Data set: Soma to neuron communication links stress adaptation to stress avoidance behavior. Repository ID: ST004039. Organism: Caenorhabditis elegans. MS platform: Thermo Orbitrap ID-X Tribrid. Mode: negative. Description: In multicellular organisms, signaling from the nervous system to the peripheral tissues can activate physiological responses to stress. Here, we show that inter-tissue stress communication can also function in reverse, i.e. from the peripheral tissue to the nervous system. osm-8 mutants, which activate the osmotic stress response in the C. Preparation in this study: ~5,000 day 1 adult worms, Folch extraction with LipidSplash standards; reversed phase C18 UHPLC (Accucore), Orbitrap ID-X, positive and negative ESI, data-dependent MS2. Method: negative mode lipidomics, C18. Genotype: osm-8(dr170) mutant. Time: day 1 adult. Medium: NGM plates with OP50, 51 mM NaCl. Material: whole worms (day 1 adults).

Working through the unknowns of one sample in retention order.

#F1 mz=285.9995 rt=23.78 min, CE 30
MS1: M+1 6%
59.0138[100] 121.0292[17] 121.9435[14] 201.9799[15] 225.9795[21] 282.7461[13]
Neutral losses: C2H4O2 to 225.9795.

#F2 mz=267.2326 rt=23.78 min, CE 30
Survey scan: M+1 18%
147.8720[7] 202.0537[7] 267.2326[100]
Ion formula probably C17H31O2-. This scan alone may not settle the call.

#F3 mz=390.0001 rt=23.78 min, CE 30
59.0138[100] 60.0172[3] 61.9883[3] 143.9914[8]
Likely salt cluster ion: C8H12NO11Na4-. The spectrum may be mixed.

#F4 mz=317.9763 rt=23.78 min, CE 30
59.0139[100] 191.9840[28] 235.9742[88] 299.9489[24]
Likely salt cluster ion: C6H11NO8PNaK-. This scan alone may not settle the call.

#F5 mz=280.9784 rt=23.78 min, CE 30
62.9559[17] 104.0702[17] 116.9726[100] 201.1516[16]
Reads as inorganic or metal-containing ion. The spectrum may be mixed.

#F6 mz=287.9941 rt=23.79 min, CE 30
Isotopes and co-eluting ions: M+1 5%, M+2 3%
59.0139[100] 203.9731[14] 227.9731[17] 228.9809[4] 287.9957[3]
Candidate ion formulas, none certain: C8H8N3O5P2- (score 0.70, explains 100%); C6H11NO8PS- (score 0.16, explains 94%). Top candidate: [M-H]- of C8H9N3O5P2. Under C8H8N3O5P2-: main product ions: 227.9731 C6H4N3O3P2-, 203.9731 C4H4N3O3P2-, 59.0139 C2H3O2-. Neutral losses: C2H4O2 to 227.9731.

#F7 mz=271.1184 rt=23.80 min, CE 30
57.0346[9][C3H5O-] 59.0138[54][C2H3O2-] 61.9883[34] 63.9624[19] 71.0137[7][C3H3O2-] 73.0294[10][C3H5O2-] 83.0507[6][C5H7O-] 87.0088[18][C3H3O3-] 97.0661[17][C6H9O-] 99.0454[13][C5H7O2-] 101.0250[5][C4H5O3-] 111.0450[7][C6H7O2-] 113.0607[13][C6H9O2-] 121.0295[44][C7H5O2-] 125.0977[6][C8H13O-] 126.9758[6] 127.0400[8][C6H7O3-] 128.0105[9] 129.0552[6][C6H9O3-] 150.9892[10] 155.0704[7][C8H11O3-] 167.0711[5][C9H11O3-] 167.9397[17] 173.0467[7] 183.1034[5][C10H15O3- (C3H4O3 lost)] 189.0166[10] 189.0779[10] 209.1178[7][C12H17O3- (CH2O3 lost)] 211.9301[32] 225.2228[9] 227.1292[41][C12H19O4- (CO2 lost)] 227.9822[8] 238.8688[25] 239.8721[10] 253.1105[5] 271.1183[100][C13H19O6- (precursor)]
Ion formula probably C13H19O6-. This spectrum alone may not be enough to confirm it. The spectrum may be mixed.

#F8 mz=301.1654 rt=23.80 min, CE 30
59.0138[25][C2H3O2-] 105.8508[10] 121.0293[100][C7H5O2-] 301.1664[14][C15H25O6- (precursor)]
Ion formula probably C15H25O6-. The spectrum may be mixed.
